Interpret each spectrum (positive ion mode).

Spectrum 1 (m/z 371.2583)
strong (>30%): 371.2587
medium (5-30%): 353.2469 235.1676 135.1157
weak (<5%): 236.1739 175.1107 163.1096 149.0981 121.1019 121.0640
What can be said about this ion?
Ion formula C24H35O3+; adduct and structure open. Observed at 351 s.

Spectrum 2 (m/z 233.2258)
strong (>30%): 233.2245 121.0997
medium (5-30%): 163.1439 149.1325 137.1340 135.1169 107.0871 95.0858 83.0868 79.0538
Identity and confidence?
Tentative composition C17H29+. Observed at 353 s.

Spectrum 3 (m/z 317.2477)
strong (>30%): 317.2458 [C21H33O2+ precursor] 81.0324 [C5H5O+]
medium (5-30%): 298.2386 193.1217 [C12H17O2+ (loss of C9H16)] 137.0990 133.1003 [C10H13+ (loss of C11H20O2)] 111.0803 [C7H11O+] 107.0468 95.0840 95.0480 [C6H7O+]
What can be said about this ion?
Tentative composition C21H33O2+. Observed at 344 s.
Candidates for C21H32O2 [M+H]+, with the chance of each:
- CC1=C2CCC3C(CCC4(C)C3CCC4(C)O)C2(C)CCC1=O (0.10)
- 17-(furan-2-yl)heptadeca-3,7,9-trien-6-ol, CCC=CCC(O)C=CC=CCCCCCCCc1ccco1 (0.04)
- something else (0.86)

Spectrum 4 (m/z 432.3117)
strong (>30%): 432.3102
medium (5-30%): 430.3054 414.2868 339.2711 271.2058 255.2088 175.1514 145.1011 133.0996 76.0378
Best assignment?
Ion formula C26H42NO4+; adduct and structure open. A better scan would help confirm this. Observed at 339 s.

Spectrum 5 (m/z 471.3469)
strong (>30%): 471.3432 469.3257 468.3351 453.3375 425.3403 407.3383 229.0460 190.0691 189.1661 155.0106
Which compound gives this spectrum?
Ion formula C30H47O4+; adduct and structure open. Much of the strong signal is not assigned to this ion. Observed at 356 s.

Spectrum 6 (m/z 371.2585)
strong (>30%): 371.2578 [C24H35O3+ precursor]
medium (5-30%): 353.2435 235.1691 [C15H23O2+ (loss of C9H12O)] 175.1121 [C12H15O+ (loss of C12H20O2)] 161.0958 [C11H13O+]
weak (<5%): 236.1755 [C15H24O2+•] 175.1483 [C13H19+ (loss of C11H16O3)] 135.1156 [C10H15+] 109.0646 [C7H9O+] 81.0694 [C6H9+]
Identity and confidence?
Likely 3-oxochola-4,6-dien-24-oate, CC(CCC(=O)O)C1CCC2C3C=CC4=CC(=O)CCC4(C)C3CCC12C (C24H34O3, [M+H]+). Class: Steroids and steroid derivatives. Observed at 352 s.
Candidates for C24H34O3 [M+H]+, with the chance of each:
- 3-oxochola-4,6-dien-24-oate, CC(CCC(=O)O)C1CCC2C3C=CC4=CC(=O)CCC4(C)C3CCC12C (0.81)
- C=CCC1CC2=CC(=O)CCC2(C)C2CCC3(C)C(CC(=O)O)CCC3C12 (0.03)
- something else (0.16)

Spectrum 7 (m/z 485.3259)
strong (>30%): 485.3240 [C30H45O5+ precursor] 468.3180 467.3143 [C30H43O4+ (loss of H2O)]
medium (5-30%): 483.3228 449.3035 [C30H41O3+ (loss of 2 H2O)] 326.3063 313.2763 155.0105 135.1187 89.0580
Best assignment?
Likely formula C30H44O5 ([M+H]+, ion C30H45O5+). Observed at 355 s.

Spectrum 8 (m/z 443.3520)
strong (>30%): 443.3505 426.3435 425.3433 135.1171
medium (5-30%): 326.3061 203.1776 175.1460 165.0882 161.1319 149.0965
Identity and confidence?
Ion formula C29H47O3+; adduct and structure open. Observed at 346 s.

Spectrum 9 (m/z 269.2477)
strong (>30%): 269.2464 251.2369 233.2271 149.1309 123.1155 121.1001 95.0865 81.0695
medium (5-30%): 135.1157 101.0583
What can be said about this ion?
Ion formula C17H33O2+; adduct and structure open. A better scan would help confirm this. Observed at 354 s.

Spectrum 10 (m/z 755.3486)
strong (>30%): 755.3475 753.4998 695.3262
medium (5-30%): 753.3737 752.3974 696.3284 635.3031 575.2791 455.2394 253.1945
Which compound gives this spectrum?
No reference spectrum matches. No confident formula. Losses from the precursor: C2H4O2 to 695.3262. Observed at 357 s.

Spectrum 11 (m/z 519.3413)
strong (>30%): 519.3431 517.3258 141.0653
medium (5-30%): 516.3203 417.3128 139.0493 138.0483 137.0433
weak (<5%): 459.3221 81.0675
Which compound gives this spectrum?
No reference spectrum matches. No confident formula. Fragments with one fitting formula: 141.0653 C6H9N2O2+, 139.0493 C6H7N2O2+. Observed at 349 s.

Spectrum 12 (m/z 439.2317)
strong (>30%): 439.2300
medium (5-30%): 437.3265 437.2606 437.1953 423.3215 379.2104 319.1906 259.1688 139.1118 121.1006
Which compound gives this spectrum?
Tentative composition C23H35O8+. Observed at 345 s.

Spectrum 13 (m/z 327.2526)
strong (>30%): 135.1170 [C10H15+ (loss of C9H20O4)] 121.1015 [C9H13+] 109.1007 [C8H13+] 107.0858 [C8H11+] 95.0846 [C7H11+] 93.0687 [C7H9+] 81.0690 [C6H9+]
medium (5-30%): 149.1322 [C11H17+ (loss of C8H18O4)] 91.0541 [C7H7+] 79.0541 [C6H7+]
Identity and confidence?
Likely formula C19H34O4 ([M+H]+, ion C19H35O4+). Class: Fatty Acyls. Observed at 353 s.
Candidates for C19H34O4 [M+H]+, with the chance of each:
- Avocadyne Acetate, C#CCCCCCCCCCCCC(O)CC(O)COC(C)=O (0.30)
- 1,2-dihydroxyheptadec-16-yn-4-yl acetate, C#CCCCCCCCCCCCC(CC(O)CO)OC(C)=O (0.05)
- something else (0.65)

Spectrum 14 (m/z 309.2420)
strong (>30%): 249.2217 [C17H29O+ (loss of C2H4O2)] 135.1149 121.0979 109.1011 [C8H13+] 107.0858 [C8H11+] 95.0839 93.0693 [C7H9+] 79.0535 [C6H7+]
medium (5-30%): 133.1018 [C10H13+ (loss of C9H20O3)] 119.0840
Best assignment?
Ion formula C19H33O3+; adduct and structure open. Observed at 344 s.

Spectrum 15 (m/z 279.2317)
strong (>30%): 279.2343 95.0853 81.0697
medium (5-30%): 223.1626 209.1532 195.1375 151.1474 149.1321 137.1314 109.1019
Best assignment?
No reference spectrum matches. No confident formula. Fragments with one fitting formula: 151.1474 C11H19+, 149.1321 C11H17+, 95.0853 C7H11+, 81.0697 C6H9+. Observed at 357 s.

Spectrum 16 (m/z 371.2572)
strong (>30%): 371.2589 [C24H35O3+ precursor] 353.2467 [C24H33O2+ (loss of H2O)] 335.2372 [C24H31O+ (loss of 2 H2O)] 121.0640 [C8H9O+]
medium (5-30%): 354.2515 201.1623 161.0955 [C11H13O+] 147.0798 [C10H11O+] 135.0796 [C9H11O+] 122.0662
Annotation?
[M+H]+ of C24H34O3; best candidate, uncertain: 3-Oxochola-1,4-dien-24-oic Acid, CC(CCC(=O)O)C1CCC2C3CCC4=CC(=O)C=CC4(C)C3CCC12C. Class: Steroids and steroid derivatives. Observed at 344 s.
Candidates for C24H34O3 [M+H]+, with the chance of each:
- 3-Oxochola-1,4-dien-24-oic Acid, CC(CCC(=O)O)C1CCC2C3CCC4=CC(=O)C=CC4(C)C3CCC12C (0.61)
- something else (0.39)

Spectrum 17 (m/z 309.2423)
strong (>30%): 135.1172 [C10H15+ (loss of C9H18O3)] 121.1012 [C9H13+ (loss of C10H20O3)] 109.0993 107.0853 [C8H11+] 95.0843 93.0692 [C7H9+] 81.0688 [C6H9+]
medium (5-30%): 249.2216 [C17H29O+ (loss of C2H4O2)] 91.0530 79.0531 [C6H7+]
Which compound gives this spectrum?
Ion formula C19H33O3+; adduct and structure open. A better scan would help confirm this. Observed at 343 s.
Candidates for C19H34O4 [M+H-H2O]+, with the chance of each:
- Avocadyne Acetate, C#CCCCCCCCCCCCC(O)CC(O)COC(C)=O (0.10)
- something else (0.90)

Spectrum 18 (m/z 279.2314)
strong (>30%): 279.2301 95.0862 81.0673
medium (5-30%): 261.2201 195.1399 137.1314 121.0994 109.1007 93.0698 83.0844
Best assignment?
Ion formula C18H31O2+; adduct and structure open. Observed at 356 s.

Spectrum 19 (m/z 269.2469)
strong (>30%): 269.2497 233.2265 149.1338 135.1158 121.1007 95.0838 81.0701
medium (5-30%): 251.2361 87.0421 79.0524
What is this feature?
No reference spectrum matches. Tentative formulas, best first: C17H33O2+ (49% of fragment height). Assuming C17H33O2+: assigned ions: 251.2361 C17H31O+, 233.2265 C17H29+, 135.1158 C10H15+, 121.1007 C9H13+, 81.0701 C6H9+. Losses from the precursor: H2O to 251.2361, 2 H2O to 233.2265. Observed at 353 s.

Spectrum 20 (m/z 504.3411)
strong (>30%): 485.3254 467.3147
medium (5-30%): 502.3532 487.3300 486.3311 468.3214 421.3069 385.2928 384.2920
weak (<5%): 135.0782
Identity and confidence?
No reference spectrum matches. Tentative formulas, best first: C28H46N3O5+ (70% of fragment height). Observed at 338 s.

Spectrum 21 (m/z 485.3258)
strong (>30%): 485.3271 [C30H45O5+ precursor] 468.3203 467.3152 [C30H43O4+ (loss of H2O)]
medium (5-30%): 469.3170 439.3276 421.3063 326.3032 187.1120 [C13H15O+] 159.1179 119.0849 [C9H11+]
What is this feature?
Likely formula C30H44O5 ([M+H]+, ion C30H45O5+). Observed at 354 s.

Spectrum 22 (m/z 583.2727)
strong (>30%): 583.2712 [C27H44NaO12+ precursor]
medium (5-30%): 524.2557 523.2545 [C27H39O10+ (loss of H5NaO2)] 464.2376 463.2300 201.1647 145.1007 [C11H13+]
weak (<5%): 403.2104 173.1300 95.0859 [C7H11+]
Which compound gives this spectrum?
Tentative composition C27H44NaO12+. Observed at 341 s.

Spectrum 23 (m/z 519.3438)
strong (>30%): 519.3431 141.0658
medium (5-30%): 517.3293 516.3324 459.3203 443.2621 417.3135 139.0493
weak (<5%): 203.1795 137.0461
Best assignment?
Ion formula C32H48NaO4+; adduct and structure open. Another ion of the same compound would help confirm this. Observed at 356 s.

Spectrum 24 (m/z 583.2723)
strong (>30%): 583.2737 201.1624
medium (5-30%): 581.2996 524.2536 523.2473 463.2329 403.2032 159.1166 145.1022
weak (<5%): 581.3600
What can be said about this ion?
Tentative composition C27H44NaO12+. A better scan would help confirm this. Observed at 340 s.

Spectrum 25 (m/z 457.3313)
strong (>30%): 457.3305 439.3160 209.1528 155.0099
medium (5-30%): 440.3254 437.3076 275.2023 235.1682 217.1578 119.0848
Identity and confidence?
Ion formula C29H45O4+; adduct and structure open. Observed at 339 s.

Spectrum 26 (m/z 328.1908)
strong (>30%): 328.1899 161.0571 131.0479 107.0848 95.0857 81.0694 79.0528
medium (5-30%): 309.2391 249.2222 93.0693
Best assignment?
Tentative composition C20H26NO3+. Observed at 345 s.

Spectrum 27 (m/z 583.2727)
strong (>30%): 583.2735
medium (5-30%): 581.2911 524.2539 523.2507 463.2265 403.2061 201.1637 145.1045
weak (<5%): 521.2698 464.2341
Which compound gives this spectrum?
Tentative composition C27H44NaO12+. A better scan would help confirm this. Observed at 342 s.

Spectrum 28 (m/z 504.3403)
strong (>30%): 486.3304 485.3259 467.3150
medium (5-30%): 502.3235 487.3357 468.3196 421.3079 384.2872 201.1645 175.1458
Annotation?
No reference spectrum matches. Tentative formulas, best first: C28H46N3O5+ (64% of fragment height). Observed at 340 s.

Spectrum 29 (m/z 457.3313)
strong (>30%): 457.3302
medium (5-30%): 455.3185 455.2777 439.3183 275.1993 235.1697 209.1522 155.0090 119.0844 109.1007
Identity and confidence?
Ion formula C29H45O4+; adduct and structure open. Observed at 340 s.

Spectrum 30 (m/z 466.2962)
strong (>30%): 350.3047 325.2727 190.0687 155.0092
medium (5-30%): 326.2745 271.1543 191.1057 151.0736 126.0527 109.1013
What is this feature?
Tentative composition C29H40NO4+. A better scan would help confirm this. Observed at 342 s.

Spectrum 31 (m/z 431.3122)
strong (>30%): 413.3022 326.2685 [C19H36NO3+ (loss of C3H7NO3)] 189.1267 [C13H17O+] 149.0958 [C10H13O+] 145.0600 [C5H9N2O3+] 106.0490 [C3H8NO3+]
medium (5-30%): 431.3174 414.2999 414.2292 163.0706 [C5H11N2O4+]
Identity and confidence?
Tentative composition C22H43N2O6+. A better scan would help confirm this. Observed at 355 s.

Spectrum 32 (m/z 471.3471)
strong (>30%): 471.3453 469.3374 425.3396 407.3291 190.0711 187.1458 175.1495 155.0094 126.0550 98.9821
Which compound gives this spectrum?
Ion formula C30H47O4+; adduct and structure open. Much of the strong signal is not assigned to this ion. Observed at 355 s.

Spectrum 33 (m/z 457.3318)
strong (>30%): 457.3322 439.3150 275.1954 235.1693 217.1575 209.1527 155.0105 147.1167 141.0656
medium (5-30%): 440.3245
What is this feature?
Tentative composition C29H45O4+. Observed at 342 s.

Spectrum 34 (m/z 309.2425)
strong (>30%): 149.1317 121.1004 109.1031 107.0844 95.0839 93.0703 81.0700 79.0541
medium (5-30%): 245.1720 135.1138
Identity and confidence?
Ion formula C19H33O3+; adduct and structure open. Observed at 341 s.

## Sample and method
Organism or sample type: Homo sapiens
Instrument: maXis impact HD
Sample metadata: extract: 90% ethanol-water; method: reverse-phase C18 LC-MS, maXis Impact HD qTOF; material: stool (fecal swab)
Data set: American Gut Phase 1 - Metabolomics
Accession: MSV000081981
